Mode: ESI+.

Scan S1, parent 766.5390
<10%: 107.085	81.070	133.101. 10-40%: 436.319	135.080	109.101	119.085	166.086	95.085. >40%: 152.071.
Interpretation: Small ions: 152.071 C8H10NO2+, 135.080 C9H11O+, 119.085 C9H11+, 109.101 C8H13+, 107.085 C8H11+, 95.085 C7H11+, 81.070 C6H9+. It comes off at 9.5 min.

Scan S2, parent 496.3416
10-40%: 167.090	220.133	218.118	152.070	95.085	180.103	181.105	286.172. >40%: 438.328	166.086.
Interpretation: Ion formula C31H46NO4+; adduct and structure open. A better scan would help confirm this. It comes off at 10.2 min.

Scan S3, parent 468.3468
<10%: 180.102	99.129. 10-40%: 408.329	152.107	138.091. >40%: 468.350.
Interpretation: Small ions: 152.107 C9H14NO+, 138.091 C8H12NO+. It comes off at 10.4 min.

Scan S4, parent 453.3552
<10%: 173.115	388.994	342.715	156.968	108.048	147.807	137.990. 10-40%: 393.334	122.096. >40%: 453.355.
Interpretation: Neutral losses: C2H4O2 to 393.334. Small ions: 122.096 C8H12N+. It comes off at 10.4 min.

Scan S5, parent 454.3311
<10%: 131.109	166.085 [C9H12NO2+]	278.177	205.195 [C15H25+]. 10-40%: 180.101 [C10H14NO2+]	234.112 [C13H16NO3+]	436.318	178.085 [C10H12NO2+]	152.070 [C8H10NO2+]. >40%: 454.330 [C29H44NO3+ (precursor)].
Interpretation: Tentative composition C29H44NO3+. Estimated probability 0.82. It comes off at 11.0 min.

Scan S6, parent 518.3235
<10%: 172.112 [C12H14N+]	216.102 [C13H14NO2+]. 10-40%: 518.321 [C31H45NNaO4+ (precursor)]	458.306 [C31H40NO2+ loss of H5NaO2]	174.128 [C12H16N+]	173.120 [C12H15N+•]	414.316 [C30H40N+]. >40%: 474.334 [C30H45NNaO2+ loss of CO2]	492.344	392.330 [C28H42N+].
Interpretation: Tentative composition C31H45NNaO4+. Estimated probability 0.64. It comes off at 11.6 min.

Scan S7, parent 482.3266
<10%: 95.086 [C7H11+]. 10-40%: 152.071 [C8H10NO2+]	192.101 [C11H14NO2+]	284.165 [C18H22NO2+]	180.102 [C10H14NO2+]	178.086 [C10H12NO2+]	216.102 [C13H14NO2+]. >40%: 482.324 [C30H44NO4+ (precursor)]	422.303	166.086 [C9H12NO2+].
Interpretation: Ion formula C30H44NO4+; adduct and structure open. Estimated probability 0.93. It comes off at 11.7 min.

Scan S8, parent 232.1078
<10%: 192.911	211.922	102.970	210.920	135.044	120.981. 10-40%: 84.960	193.911. >40%: 110.071 [C5H8N3+]	232.107 [C12H14N3O2+ (precursor)].
Interpretation: Tentative composition C12H14N3O2+. This spectrum alone may not be enough to confirm it. Estimated probability 0.82. It comes off at 12.1 min.
Chance of each structure for C12H13N3O2 [M+H]+: Preclathridine A, Cn1cc(Cc2ccc3c(c2)OCO3)nc1N: 0.28 | 4-(1,3-benzodioxol-5-ylmethyl)-5-methyl-1H-imidazol-2-amine, Cc1[nH]c(N)nc1Cc1ccc2c(c1)OCO2: 0.17 | other: 0.55

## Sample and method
Source given for the study: environmental samples
Instrument: Q Exactive
Study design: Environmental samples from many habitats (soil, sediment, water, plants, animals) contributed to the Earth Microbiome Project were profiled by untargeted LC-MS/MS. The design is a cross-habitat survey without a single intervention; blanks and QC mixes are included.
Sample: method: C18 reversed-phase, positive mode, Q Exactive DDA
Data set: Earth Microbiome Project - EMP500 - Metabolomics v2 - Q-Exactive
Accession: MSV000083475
